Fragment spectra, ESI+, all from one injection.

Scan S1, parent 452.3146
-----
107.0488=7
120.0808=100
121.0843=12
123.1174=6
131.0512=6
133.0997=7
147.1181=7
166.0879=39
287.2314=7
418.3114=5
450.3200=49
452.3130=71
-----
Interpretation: Small ions: 147.1181 C11H15+, 123.1174 C9H15+, 120.0808 C8H10N+. Formula: undetermined. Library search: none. It comes off at 7.9 min.

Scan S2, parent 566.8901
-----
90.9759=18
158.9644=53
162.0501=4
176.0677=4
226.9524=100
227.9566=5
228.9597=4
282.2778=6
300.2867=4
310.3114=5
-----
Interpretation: Likely inorganic or metal-containing ion. Confidence 0.80. It comes off at 11.1 min.

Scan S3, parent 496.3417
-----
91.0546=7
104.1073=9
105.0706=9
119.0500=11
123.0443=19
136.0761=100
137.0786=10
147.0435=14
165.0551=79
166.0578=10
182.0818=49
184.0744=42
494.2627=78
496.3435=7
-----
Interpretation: Small ions: 105.0706 C8H9+, 104.1073 C5H14NO+, 91.0546 C7H7+. Formula: undetermined. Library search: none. It comes off at 7.7 min.

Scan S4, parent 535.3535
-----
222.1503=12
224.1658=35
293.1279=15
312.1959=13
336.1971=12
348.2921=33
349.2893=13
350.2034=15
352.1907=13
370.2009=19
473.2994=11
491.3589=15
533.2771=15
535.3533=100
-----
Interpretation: Formula: undetermined. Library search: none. It comes off at 7.5 min.

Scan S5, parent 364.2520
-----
109.1044=5
126.0222=100 <C2H8NO3S+>
128.0184=6
133.1033=5
176.1086=5
178.1577=5
219.1409=15
239.2408=6
274.2220=6 <C15H32NOS+ (C3H6O3 lost)>
292.2271=7 <C18H30NO2+ (H8O2S lost)>
347.2633=7
362.2669=17
-----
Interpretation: Tentatively Tau-C16:0, CCCCCCCCCCCCCCCC(=O)NCCS(=O)(=O)O or a related isomer (C18H37NO4S, [M+H]+). Likely class: Fatty Acyls. A better scan would help confirm this. Confidence 0.62. It comes off at 7.5 min.
Structure candidates for C18H37NO4S [M+H]+, most likely first: Tau-C16:0, CCCCCCCCCCCCCCCC(=O)NCCS(=O)(=O)O (0.62); something else (0.38)

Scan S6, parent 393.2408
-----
81.0702=4 <C6H9+>
85.1017=4 <C6H13+>
95.0855=15 <C7H11+>
98.9843=43 <H4O4P+>
155.0109=100 <C3H8O5P+>
156.0142=5
391.2260=6
-----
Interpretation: The ion is C19H38O6P+. Likely class: Glycerophospholipids. Confidence 0.99. It comes off at 7.4 min.

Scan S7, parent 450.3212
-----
108.0821=15 <C7H10N+>
165.1532=13
180.1030=12 <C10H14NO2+>
204.1749=12 <C14H22N+>
206.1913=13 <C14H24N+>
222.1848=10 <C14H24NO+>
236.1673=9
250.1811=36 <C15H24NO2+>
388.2886=12
406.2955=33 <C24H40NO4+ (C2H4O lost)>
406.3302=33
407.3359=10
432.3150=10
450.3227=100 <C26H44NO5+ precursor>
-----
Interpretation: Tentative composition C26H44NO5+. Confidence 0.86. It comes off at 7.4 min.

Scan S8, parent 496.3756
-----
86.0964=6 <C5H12N+>
104.1074=59 <C5H14NO+>
124.9998=18 <C2H6O4P+>
181.0272=4 <C5H10O5P+>
184.0741=100 <C5H15NO4P+>
185.0764=8
494.3601=8
496.3753=21 <C25H55NO6P+ precursor>
-----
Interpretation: Probably LPC O-17:0, C25H54NO6P, as [M+H]+. Confidence 0.76. It comes off at 7.0 min.

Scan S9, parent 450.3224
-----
108.0817=7 <C7H10N+>
194.1160=5
318.2428=5 <C20H32NO2+>
319.2472=5
320.2624=5
346.2388=7 <C21H32NO3+>
364.2482=17 <C21H34NO4+ (C5H10O lost)>
365.2573=6 <C21H35NO4+•>
388.2831=7
406.2983=29 <C24H40NO4+ (C2H4O lost)>
406.3291=24
407.3424=6
432.3123=11 <C26H42NO4+ (H2O lost)>
450.3228=100 <C26H44NO5+ precursor>
-----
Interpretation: Tentative composition C26H44NO5+. Confidence 0.83. It comes off at 7.4 min.

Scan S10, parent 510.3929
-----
86.0967=22 <C5H12N+>
104.1077=100 <C5H14NO+>
105.1114=9
125.0006=18 <C2H6O4P+>
176.9921=6
181.0275=9 <C5H10O5P+>
184.0742=92 <C5H15NO4P+>
185.0755=7
195.0046=6
227.0796=18
240.0984=6
507.2583=5
508.3792=19
510.3936=54 <C26H57NO6P+ precursor>
-----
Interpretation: Probably LPC O-18:0, C26H56NO6P, as [M+H]+. Confidence 0.74. It comes off at 7.5 min.

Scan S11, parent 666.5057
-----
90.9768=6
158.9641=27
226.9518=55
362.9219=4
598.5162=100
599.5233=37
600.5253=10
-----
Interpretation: Likely inorganic or metal-containing ion. Confidence 0.80. It comes off at 11.1 min.

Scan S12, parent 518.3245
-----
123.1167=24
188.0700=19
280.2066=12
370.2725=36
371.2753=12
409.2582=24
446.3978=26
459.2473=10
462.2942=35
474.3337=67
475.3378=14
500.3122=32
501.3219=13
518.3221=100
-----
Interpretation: Losses from the precursor: CO2 to 474.3337. Small ions: 123.1167 C9H15+. Formula: undetermined. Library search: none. It comes off at 8.1 min.

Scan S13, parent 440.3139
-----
86.0961=7 <C5H12N+>
105.0725=5
107.0868=4 <C8H11+>
126.0220=8
129.0701=4 <C10H9+>
132.1004=5
133.1015=5 <C10H13+>
145.1014=4 <C11H13+>
154.0844=5 <C6H13NNaO2+>
159.1181=5 <C12H15+>
188.0720=13 <C11H10NO2+>
327.2330=8 <C22H31O2+>
438.2949=4
440.3138=100 <C26H43NNaO3+ precursor>
-----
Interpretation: Likely formula C26H43NO3 ([M+Na]+, ion C26H43NNaO3+). Likely class: Carboxylic acids and derivatives. This ion alone may not settle the call. Confidence 0.85. It comes off at 8.0 min.

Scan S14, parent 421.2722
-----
98.9850=36 <H4O4P+>
155.0108=100 <C3H8O5P+>
166.0839=5
179.1449=5
184.8902=11
419.2552=4
-----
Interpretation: Likely formula C21H41O6P ([M+H]+, ion C21H42O6P+). Confidence 0.73. It comes off at 8.6 min.

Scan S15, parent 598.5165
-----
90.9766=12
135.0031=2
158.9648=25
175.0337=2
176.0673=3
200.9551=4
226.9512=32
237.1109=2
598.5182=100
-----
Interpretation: The ion is C37H69NNaO3+. This ion alone may not settle the call. It comes off at 11.2 min.

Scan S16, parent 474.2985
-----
103.0538=5 <C8H7+>
117.0691=5
120.0811=100 <C8H10N+>
121.0987=4
145.1019=8 <C11H13+>
147.1160=5
166.0869=31 <C9H12NO2+>
188.0687=6 <C9H11NNaO2+>
474.2998=36 <C29H41NNaO3+ precursor>
-----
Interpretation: Probably FA 20:4 amide of phenylalanine, C29H41NO3, as [M+Na]+. Confidence 0.79. It comes off at 8.1 min.

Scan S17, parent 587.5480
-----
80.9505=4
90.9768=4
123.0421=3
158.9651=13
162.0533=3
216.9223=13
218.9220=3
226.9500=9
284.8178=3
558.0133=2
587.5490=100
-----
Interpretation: Likely inorganic or metal-containing ion. Confidence 0.80. It comes off at 10.8 min.

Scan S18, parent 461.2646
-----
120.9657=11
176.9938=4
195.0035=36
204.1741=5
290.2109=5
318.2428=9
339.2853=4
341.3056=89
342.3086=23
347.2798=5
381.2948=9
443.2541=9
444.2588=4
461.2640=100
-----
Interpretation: The ion is C21H43NaO7P+. It comes off at 8.4 min.

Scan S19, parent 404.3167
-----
91.0547=12 <C7H7+>
95.0859=7 <C7H11+>
105.0705=10 <C8H9+>
118.0866=17 <C5H12NO2+>
119.0865=18 <C9H11+>
120.0814=100 <C8H10N+>
121.0845=12
121.1010=8 <C9H13+>
133.1016=13 <C10H13+>
145.1021=8 <C11H13+>
157.1014=7 <C12H13+>
166.0869=32 <C9H12NO2+>
203.1795=7 <C15H23+>
287.2397=8
-----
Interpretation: [M+H]+ of C25H41NO3; probably Phe-C16:0, CCCCCCCCCCCCCCCC(=O)NC(Cc1ccccc1)C(=O)O or a near isomer. Likely class: Carboxylic acids and derivatives. Confidence 0.80. It comes off at 7.8 min.
Structure candidates for C25H41NO3 [M+H]+, most likely first: Phe-C16:0, CCCCCCCCCCCCCCCC(=O)NC(Cc1ccccc1)C(=O)O (0.15); something else (0.85)

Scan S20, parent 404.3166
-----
91.0544=16 <C7H7+>
105.0701=19 <C8H9+>
118.0870=24 <C5H12NO2+>
119.0862=16 <C9H11+>
120.0820=100 <C8H10N+>
121.1006=11 <C9H13+>
131.0863=19 <C10H11+>
133.1008=19 <C10H13+>
147.1173=17 <C11H15+>
155.0092=10
157.1021=13 <C12H13+>
166.0873=31 <C9H12NO2+>
185.1335=10 <C14H17+>
203.1808=25 <C15H23+>
-----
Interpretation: [M+H]+ of C25H41NO3; probably Phe-C16:0, CCCCCCCCCCCCCCCC(=O)NC(Cc1ccccc1)C(=O)O or a near isomer. Likely class: Carboxylic acids and derivatives. Confidence 0.79. It comes off at 7.9 min.
Structure candidates for C25H41NO3 [M+H]+, most likely first: Phe-C16:0, CCCCCCCCCCCCCCCC(=O)NC(Cc1ccccc1)C(=O)O (0.15); something else (0.85)

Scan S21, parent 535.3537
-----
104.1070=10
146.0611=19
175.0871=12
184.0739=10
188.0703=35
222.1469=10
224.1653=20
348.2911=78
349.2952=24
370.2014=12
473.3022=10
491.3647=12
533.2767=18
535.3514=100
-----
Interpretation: Losses from the precursor: CO2 to 491.3647. Small ions: 104.1070 C5H14NO+. Formula: undetermined. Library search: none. It comes off at 7.5 min.

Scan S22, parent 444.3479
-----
86.0970=100 <C5H12N+>
131.0865=23 <C10H11+>
132.1019=79 <C6H14NO2+>
145.1019=26 <C11H13+>
159.1171=26 <C12H15+>
176.1441=30 <C12H18N+>
204.1765=22 <C14H22N+>
276.1956=60 <C17H26NO2+>
290.2132=33 <C18H28NO2+>
313.2534=22 <C22H33O+>
318.2454=27 <C20H32NO2+>
347.2821=27 <C22H37NO2+•>
390.2657=46
402.3399=34 <C26H44NO2+ (C2H2O lost)>
-----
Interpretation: Likely formula C28H45NO3 ([M+H]+, ion C28H46NO3+). Confidence 0.82. It comes off at 8.1 min.

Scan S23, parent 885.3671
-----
91.0528=6
119.0861=69 <C9H11+>
120.0894=6
377.0530=8
495.1306=12 <C30H25O3P2+>
649.2109=24
689.2418=30 <C38H43O8P2+>
690.2474=16 <C45H40O3P2+•>
767.2896=47
768.2958=28 <C51H46O3P2+•>
769.3004=9
807.3213=41 <C47H53O8P2+ (C6H6 lost)>
808.3280=24 <C47H54O8P2+•>
885.3680=100 <C53H59O8P2+ precursor>
-----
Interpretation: [M+H]+ of C53H58O8P2; best candidate, uncertain: CC(C)(c1ccccc1)c1ccc(OP2(=O)OCC3(CO2)COP(=O)(Oc2ccc(C(C)(C)c4ccccc4)cc2C(C)(C)c2ccccc2)OC3)c(C(C)(C)c2ccccc2)c1. Confidence 0.55. It comes off at 9.4 min.
Structure candidates for C53H58O8P2 [M+H]+, most likely first: CC(C)(c1ccccc1)c1ccc(OP2(=O)OCC3(CO2)COP(=O)(Oc2ccc(C(C)(C)c4ccccc4)cc2C(C)(C)c2ccccc2)OC3)c(C(C)(C)c2ccccc2)c1 (0.55); something else (0.45)

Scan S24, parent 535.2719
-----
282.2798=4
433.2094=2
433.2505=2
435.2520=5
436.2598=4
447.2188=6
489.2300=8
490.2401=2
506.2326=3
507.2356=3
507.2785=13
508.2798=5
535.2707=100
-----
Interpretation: Losses from the precursor: CO to 507.2785, C2H6O to 489.2300. Formula: undetermined. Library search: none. It comes off at 8.8 min.

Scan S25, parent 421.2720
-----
81.0702=7 <C6H9+>
85.1011=5 <C6H13+>
95.0857=5 <C7H11+>
98.9846=26 <H4O4P+>
109.1023=4 <C8H13+>
155.0108=100 <C3H8O5P+>
156.0138=6
169.0274=7 <C4H10O5P+>
313.2764=5 <C19H37O3+>
419.2749=20
-----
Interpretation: Likely formula C21H41O6P ([M+H]+, ion C21H42O6P+). Confidence 0.73. It comes off at 8.3 min.

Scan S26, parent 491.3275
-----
132.0808=5 <C9H10N+>
144.0818=6 <C10H10N+>
146.0607=22 <C9H8NO+>
159.0925=27 <C10H11N2+>
170.0599=5 <C11H8NO+>
188.0717=100 <C11H10NO2+>
189.0747=12
203.1806=4 <C15H23+>
205.0984=10 <C11H13N2O2+>
-----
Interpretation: A weak lead: FA 20:4 amide of tryptophan, C31H42N2O3, [M+H]+. Confidence 0.57. It comes off at 7.8 min.

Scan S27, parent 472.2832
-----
134.9819=2
142.0656=2 <C10H8N+>
184.0733=1 <C10H11NNaO+>
188.0691=17 <C9H11NNaO2+>
189.0726=2
325.2136=3 <C20H30NaO2+>
326.2261=1
337.2774=2
470.2655=2
472.2818=100 <C29H39NNaO3+ precursor>
-----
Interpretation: A weak lead: FA 20:5 amide of phenylalanine, C29H39NO3, [M+Na]+. This ion alone may not settle the call. Confidence 0.64. It comes off at 7.7 min.

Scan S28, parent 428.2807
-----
108.0821=9 <C7H10N+>
109.0869=4
198.1309=7
212.1417=4
244.1337=14 <C15H18NO2+>
256.1362=5
280.2284=4 <C17H30NO2+>
292.2303=3
382.2749=33 <C25H36NO2+ (CH2O2 lost)>
383.2774=9
391.2177=4
410.2691=14 <C26H36NO3+ (H2O lost)>
426.2651=3
428.2795=100 <C26H38NO4+ precursor>
-----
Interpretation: Tentative composition C26H38NO4+. Confidence 0.89. It comes off at 7.0 min.

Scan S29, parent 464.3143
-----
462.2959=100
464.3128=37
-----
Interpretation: The ion is C28H43NNaO3+. This ion alone may not settle the call. It comes off at 8.0 min.

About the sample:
Source: Kyphosus
Acquired on: maXis
Preparation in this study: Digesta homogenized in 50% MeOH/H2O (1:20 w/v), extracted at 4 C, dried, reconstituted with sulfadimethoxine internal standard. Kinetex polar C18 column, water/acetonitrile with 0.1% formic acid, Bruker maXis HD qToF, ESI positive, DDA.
Material: gut digesta
Gut section: midgut 2
Extract: 50% MeOH/H2O
Method: polar C18, ESI positive, DDA, maXis HD
Study: Fishgut Samples from Kona June 2019
MassIVE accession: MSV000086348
